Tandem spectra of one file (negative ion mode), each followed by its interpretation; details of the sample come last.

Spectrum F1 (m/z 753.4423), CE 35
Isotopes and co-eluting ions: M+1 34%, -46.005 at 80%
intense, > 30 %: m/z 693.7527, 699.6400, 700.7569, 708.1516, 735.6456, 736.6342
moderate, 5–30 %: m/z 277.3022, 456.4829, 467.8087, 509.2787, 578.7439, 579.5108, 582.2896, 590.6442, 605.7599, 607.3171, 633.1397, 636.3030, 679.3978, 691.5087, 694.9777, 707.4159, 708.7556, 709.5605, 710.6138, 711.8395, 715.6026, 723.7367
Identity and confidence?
Best ion formula, uncertain: C40H65O13-. This scan alone may not settle the call. Much of the strong signal is not assigned to this ion. tR 6036 s.

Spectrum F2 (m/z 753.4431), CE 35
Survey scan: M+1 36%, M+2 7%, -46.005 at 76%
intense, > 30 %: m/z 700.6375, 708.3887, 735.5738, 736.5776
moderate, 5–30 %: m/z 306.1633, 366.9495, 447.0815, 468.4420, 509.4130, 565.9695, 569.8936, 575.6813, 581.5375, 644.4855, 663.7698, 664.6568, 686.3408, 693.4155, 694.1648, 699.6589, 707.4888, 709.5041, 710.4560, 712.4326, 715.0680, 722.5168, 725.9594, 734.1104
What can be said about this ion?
Best ion formula, uncertain: C40H65O13-. This scan alone may not settle the call. Much of the strong signal is not assigned to this ion. tR 6034 s.

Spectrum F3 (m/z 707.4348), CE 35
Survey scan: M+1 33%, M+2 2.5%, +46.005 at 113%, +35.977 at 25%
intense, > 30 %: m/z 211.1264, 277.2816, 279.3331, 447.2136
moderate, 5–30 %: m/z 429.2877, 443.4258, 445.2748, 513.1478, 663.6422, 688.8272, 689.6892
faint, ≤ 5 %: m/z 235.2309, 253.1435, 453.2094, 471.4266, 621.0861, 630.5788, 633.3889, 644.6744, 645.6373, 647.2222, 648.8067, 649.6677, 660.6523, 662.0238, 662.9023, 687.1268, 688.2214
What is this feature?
Best ion formula, uncertain: C39H63O11-. This ion alone may not settle the call. Much of the strong signal is not assigned to this ion. tR 6032 s.

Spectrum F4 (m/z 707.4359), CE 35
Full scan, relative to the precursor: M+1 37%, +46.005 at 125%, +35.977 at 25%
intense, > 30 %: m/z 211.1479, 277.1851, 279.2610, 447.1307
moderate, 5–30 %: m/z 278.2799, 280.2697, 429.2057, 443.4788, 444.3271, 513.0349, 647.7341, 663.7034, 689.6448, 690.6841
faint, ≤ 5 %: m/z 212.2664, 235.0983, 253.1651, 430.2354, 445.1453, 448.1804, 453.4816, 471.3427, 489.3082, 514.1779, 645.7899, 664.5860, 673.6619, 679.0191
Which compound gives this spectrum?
Best ion formula, uncertain: C39H63O11-. This ion alone may not settle the call. Much of the strong signal is not assigned to this ion. tR 6037 s.

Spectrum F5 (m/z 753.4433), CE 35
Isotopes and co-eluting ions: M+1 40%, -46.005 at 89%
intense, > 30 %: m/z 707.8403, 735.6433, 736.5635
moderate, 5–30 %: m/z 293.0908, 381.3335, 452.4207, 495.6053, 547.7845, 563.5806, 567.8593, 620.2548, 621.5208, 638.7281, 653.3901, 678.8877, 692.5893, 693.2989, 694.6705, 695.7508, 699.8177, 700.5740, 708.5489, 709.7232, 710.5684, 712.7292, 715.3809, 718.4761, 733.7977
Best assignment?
Best ion formula, uncertain: C40H65O13-. Much of the strong signal is not assigned to this ion. tR 6033 s.

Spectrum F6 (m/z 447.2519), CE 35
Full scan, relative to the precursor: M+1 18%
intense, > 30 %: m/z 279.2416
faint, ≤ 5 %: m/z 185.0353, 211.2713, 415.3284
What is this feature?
Best ion formula, uncertain: C22H40O7P-. This scan alone may not settle the call. tR 6034 s.

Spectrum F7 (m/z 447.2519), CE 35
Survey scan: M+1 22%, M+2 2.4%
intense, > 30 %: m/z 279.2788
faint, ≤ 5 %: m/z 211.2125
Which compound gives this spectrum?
Best ion formula, uncertain: C22H40O7P-. This scan alone may not settle the call. Much of the strong signal is not assigned to this ion. tR 6039 s.

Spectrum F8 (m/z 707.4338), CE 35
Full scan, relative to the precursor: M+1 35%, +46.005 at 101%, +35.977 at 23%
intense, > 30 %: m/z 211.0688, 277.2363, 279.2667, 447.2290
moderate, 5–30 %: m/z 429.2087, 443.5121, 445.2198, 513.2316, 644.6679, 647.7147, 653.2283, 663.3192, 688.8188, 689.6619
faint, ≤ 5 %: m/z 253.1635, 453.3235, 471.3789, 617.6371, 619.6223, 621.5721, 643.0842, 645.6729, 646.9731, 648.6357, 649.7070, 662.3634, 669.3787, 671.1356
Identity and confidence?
Best ion formula, uncertain: C39H63O11-. This ion alone may not settle the call. tR 6029 s.

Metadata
Listed for the study as a whole: Petroselinum crispum, blank sample
Instrument: LTQ-FT (Thermo Fisher Scientific)
Sample: treatment: greenhouse grown; organism: Petroselinum crispum; tissue: shoot; cultivar: Paramount
Project: LC-MS analysis of parsley
